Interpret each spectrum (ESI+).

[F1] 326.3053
326.3045=1.00 C20H40NO2+ (precursor)
88.0772=0.20 C4H10NO+
309.2228=0.10
309.3016=0.09
239.2379=0.05 C16H31O+ loss of C4H9NO
100.1135=0.04 C6H14N+
57.0723=0.04
70.0677=0.02
308.2204=0.02
71.0842=0.02 C5H11+
116.9714=0.02
183.1031=0.02
93.0740=0.01
291.2271=0.01
71.0934=0.01
195.0533=0.01
121.0654=0.01
Call: Composition C20H40NO2+; not identified further. This scan alone may not settle the call. RT 3.1 min.
Chance of each structure: Sclareol, C=CC(C)(O)CCC1C(C)(O)CCC2C(C)(C)CCCC21C as [M+NH4]+ 0.16; 2-amino-1-ethoxyoctadeca-4,8-dien-3-ol, CCCCCCCCCC=CCCC=CC(O)C(N)COCC as [M+H]+ 0.05; N-(3-oxobutyl)hexadecanamide, CCCCCCCCCCCCCCCC(=O)NCCC(C)=O as [M+H]+ 0.03; other 0.76

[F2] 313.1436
149.0228=1.00 C8H5O3+ loss of C11H16O
91.0548=0.76 C7H7+
205.0857=0.27 C12H13O3+ loss of C7H8O
296.2248=0.14
295.0869=0.06
118.0846=0.06
296.1964=0.04
149.0449=0.04
100.1102=0.04
119.0897=0.03
132.8905=0.03
81.0722=0.02
65.0389=0.02
194.1152=0.02
176.1539=0.02
168.1401=0.02
57.0711=0.02
121.0273=0.01
Call: [M+H]+ of C19H20O4; probably Benzyl butyl phthalate, CCCCOC(=O)c1ccccc1C(=O)OCc1ccccc1 or a near isomer. RT 3.2 min.
Chance of each structure for C19H20O4 [M+H]+: Benzyl butyl phthalate, CCCCOC(=O)c1ccccc1C(=O)OCc1ccccc1 0.44; other 0.56

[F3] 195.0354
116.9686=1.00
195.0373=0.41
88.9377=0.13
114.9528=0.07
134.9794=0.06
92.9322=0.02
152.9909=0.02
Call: Reads as inorganic or metal-containing ion. RT 3.2 min.

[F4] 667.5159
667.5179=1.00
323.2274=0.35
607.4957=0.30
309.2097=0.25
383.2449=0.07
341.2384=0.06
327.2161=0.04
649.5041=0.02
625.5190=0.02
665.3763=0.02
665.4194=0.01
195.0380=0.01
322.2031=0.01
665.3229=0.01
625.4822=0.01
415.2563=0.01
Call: Precursor loses C2H4O2 to 607.4957. Formula candidates: C38H72N2O5P+ 0.16. RT 3.3 min.

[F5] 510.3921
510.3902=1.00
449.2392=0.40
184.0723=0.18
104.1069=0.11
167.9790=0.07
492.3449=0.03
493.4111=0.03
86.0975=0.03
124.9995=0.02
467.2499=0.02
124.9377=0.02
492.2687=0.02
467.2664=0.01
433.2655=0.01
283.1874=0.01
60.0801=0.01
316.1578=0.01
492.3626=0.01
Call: Composition C26H57NO6P+; not identified further. RT 3.0 min.

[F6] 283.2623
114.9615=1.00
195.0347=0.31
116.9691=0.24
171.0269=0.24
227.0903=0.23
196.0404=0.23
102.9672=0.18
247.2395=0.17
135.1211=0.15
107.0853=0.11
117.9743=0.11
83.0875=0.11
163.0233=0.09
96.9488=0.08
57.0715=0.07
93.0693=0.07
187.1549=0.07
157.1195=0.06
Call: Composition C18H35O2+; not identified further. Much of the strong signal is not assigned to this ion. RT 3.1 min.

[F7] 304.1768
113.0599=1.00 C6H9O2+ loss of C8H17NO4
287.1496=0.25 C14H23O6+ loss of NH3
304.1760=0.21 C14H26NO6+ (precursor)
69.0352=0.09
111.1204=0.05
263.0047=0.03
69.0720=0.02
159.0379=0.02
91.0537=0.02
121.0492=0.02
199.1690=0.01
98.9768=0.01
Call: Ion formula probably C14H26NO6+. RT 3.2 min.

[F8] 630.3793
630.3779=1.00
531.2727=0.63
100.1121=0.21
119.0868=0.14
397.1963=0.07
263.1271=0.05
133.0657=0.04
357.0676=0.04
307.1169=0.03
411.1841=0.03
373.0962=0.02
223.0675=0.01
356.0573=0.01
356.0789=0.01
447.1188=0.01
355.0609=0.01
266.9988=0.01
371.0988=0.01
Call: Fragments with one fitting formula: 119.0868 C9H11+, 100.1121 C6H14N+. RT 3.1 min.

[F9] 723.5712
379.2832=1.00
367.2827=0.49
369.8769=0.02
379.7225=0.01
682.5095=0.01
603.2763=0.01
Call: Formula candidates: C43H79O8+ 0.24. RT 3.3 min.

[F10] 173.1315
173.1314=1.00 C13H17+ (precursor)
131.0861=0.85 C10H11+ loss of C3H6
113.9537=0.35
117.0727=0.25
79.0557=0.24 C6H7+ loss of C7H10
91.0539=0.24 C7H7+ loss of C6H10
154.9856=0.23
119.0881=0.23
145.1015=0.15 C11H13+ loss of C2H4
115.0462=0.09
112.9592=0.09
115.0594=0.07
112.9269=0.04
Call: Ion formula probably C13H17+. This scan alone may not settle the call. RT 3.1 min.

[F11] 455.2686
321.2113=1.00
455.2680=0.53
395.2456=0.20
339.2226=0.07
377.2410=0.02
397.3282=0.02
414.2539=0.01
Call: Formula candidates: C30H35N2O2+ 0.30. RT 3.1 min.

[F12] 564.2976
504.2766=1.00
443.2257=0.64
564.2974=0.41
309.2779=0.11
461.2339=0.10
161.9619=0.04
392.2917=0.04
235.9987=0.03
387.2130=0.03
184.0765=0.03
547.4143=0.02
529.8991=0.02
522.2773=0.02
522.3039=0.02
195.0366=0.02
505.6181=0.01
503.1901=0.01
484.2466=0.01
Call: Precursor loses C2H4O2 to 504.2766. Formula candidates: C30H46NO7S+ 0.19. RT 3.0 min.

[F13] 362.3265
327.2896=1.00 C20H39O3+ loss of H2O + NH3
345.3004=0.54 C20H41O4+ loss of NH3
253.2528=0.26 C17H33O+ loss of C3H11NO3
362.3252=0.10 C20H44NO4+ (precursor)
271.2632=0.06 C17H35O2+ loss of C3H9NO2
71.0868=0.04 C5H11+
57.0722=0.04
95.0866=0.04
85.1021=0.03
81.0711=0.03
123.1171=0.02
109.1020=0.02
83.0866=0.02
235.2423=0.02
97.1018=0.02
137.1337=0.02
67.0560=0.01
283.2647=0.01
Call: Likely the lipid MG 17:0 (C20H40O4, [M+NH4]+). RT 3.2 min.

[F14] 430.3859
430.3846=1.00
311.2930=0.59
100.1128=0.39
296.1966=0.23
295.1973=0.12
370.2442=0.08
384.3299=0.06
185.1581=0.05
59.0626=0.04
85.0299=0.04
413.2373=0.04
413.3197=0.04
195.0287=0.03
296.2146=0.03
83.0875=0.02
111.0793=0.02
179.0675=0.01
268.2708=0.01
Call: Fragments with one fitting formula: 100.1128 C6H14N+, 85.0299 C4H5O2+. RT 2.9 min.

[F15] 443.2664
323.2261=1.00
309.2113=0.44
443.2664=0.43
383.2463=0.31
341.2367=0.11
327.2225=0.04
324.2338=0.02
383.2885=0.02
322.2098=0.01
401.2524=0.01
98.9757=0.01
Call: Precursor loses C2H4O2 to 383.2463. Formula candidates: C21H39N4O4S+ 0.10. RT 3.2 min.

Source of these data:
Species: Mus musculus
Sample: time: 36 weeks of age; genotype: ob/+ heterozygote; strain: BTBR; method: QTOF positive mode; material: sciatic nerve; treatment: control diet
Dataset: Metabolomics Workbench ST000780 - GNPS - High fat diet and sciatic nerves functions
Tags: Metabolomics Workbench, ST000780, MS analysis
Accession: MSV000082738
